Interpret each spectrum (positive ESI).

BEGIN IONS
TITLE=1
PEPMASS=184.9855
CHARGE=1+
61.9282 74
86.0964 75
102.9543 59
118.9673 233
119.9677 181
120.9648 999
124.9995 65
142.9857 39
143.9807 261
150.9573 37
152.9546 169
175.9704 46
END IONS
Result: Likely inorganic or metal-containing ion. tR 8.5 min.

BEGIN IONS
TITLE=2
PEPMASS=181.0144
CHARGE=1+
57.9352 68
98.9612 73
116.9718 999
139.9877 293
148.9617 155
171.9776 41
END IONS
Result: Likely inorganic or metal-containing ion. tR 8.6 min.

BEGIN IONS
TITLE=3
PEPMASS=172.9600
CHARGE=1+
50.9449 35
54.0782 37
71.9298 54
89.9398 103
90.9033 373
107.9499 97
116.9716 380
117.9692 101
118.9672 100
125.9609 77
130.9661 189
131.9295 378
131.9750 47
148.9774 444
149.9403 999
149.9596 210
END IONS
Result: Likely inorganic or metal-containing ion. tR 8.7 min.

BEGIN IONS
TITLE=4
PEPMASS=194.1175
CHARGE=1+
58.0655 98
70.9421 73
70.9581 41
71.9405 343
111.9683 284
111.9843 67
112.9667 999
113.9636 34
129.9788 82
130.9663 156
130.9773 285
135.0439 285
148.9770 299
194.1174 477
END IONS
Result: Mass differences fit C3H9N to 135.0439. Best ion formula, uncertain: C11H16NO2+. Some main peaks are unassigned, so the spectrum may be mixed. tR 8.6 min.

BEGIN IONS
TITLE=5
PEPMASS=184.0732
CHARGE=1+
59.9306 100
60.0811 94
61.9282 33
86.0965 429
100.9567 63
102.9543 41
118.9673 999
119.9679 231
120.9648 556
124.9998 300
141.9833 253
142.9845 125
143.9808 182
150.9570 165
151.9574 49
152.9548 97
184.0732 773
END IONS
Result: Mass differences fit C3H9N to 124.9998, H3PO4 to 86.0965. Composition C5H15NO4P+; not identified further. Some main peaks are unassigned, so the spectrum may be mixed. tR 8.8 min.

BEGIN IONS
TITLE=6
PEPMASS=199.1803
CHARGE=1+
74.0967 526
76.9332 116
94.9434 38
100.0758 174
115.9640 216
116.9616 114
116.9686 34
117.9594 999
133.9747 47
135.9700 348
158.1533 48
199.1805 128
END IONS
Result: Likely formula C11H22N2O ([M+H]+, ion C11H23N2O+). Some main peaks are unassigned, so the spectrum may be mixed. tR 8.8 min.

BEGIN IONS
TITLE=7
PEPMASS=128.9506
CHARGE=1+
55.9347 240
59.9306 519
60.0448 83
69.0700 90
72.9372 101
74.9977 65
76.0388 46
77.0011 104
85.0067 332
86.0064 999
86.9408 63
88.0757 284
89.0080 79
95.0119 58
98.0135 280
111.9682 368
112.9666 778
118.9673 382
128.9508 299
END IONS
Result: Likely inorganic or metal-containing ion. A better scan would help confirm this. tR 8.7 min.

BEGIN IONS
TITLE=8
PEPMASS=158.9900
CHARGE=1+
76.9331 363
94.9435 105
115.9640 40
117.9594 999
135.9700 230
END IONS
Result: Likely inorganic or metal-containing ion. tR 8.6 min.

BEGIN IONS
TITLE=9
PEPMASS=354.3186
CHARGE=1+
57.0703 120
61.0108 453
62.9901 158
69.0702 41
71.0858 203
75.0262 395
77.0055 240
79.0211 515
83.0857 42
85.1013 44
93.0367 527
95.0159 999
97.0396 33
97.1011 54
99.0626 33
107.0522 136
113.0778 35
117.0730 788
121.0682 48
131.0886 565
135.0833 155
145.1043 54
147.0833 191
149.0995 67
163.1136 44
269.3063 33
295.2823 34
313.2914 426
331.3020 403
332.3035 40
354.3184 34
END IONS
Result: No confident formula. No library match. tR 8.8 min.

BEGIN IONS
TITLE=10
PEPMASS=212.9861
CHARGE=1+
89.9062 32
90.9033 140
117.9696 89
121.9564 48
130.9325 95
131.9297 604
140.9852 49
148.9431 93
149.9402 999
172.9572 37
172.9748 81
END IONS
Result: Likely inorganic or metal-containing ion. tR 8.7 min.

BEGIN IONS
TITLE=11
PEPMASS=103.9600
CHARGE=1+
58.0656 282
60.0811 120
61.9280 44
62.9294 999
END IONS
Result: Likely inorganic or metal-containing ion. A better scan would help confirm this. tR 8.6 min.

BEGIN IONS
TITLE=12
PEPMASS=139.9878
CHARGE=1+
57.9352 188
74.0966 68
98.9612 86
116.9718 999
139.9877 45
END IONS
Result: Likely inorganic or metal-containing ion. A better scan would help confirm this. tR 8.8 min.

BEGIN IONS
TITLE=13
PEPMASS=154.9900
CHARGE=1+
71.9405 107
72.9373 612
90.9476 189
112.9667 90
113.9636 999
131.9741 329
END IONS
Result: Likely inorganic or metal-containing ion. tR 8.6 min.

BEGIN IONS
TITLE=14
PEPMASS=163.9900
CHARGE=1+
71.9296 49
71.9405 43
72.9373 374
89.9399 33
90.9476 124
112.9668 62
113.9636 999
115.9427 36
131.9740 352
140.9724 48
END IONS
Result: Likely inorganic or metal-containing ion. tR 8.8 min.

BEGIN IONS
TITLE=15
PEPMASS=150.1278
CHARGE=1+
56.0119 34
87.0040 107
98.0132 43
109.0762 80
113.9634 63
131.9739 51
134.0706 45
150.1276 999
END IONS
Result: Best ion formula, uncertain: C10H16N+. tR 8.5 min.

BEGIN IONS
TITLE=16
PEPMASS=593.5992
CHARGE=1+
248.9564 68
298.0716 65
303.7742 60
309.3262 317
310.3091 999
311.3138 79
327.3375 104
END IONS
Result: Composition C38H77N2O2+; not identified further. tR 8.9 min.

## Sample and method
Species: Mus musculus
MS platform: Q Exactive
Preparation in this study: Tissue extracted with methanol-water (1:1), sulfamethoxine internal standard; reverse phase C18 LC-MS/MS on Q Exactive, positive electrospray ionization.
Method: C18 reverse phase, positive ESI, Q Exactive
Sex: female
Extract: methanol-water (1:1)
Dataset: ABX 3D Mouse Plates 17-21
Repository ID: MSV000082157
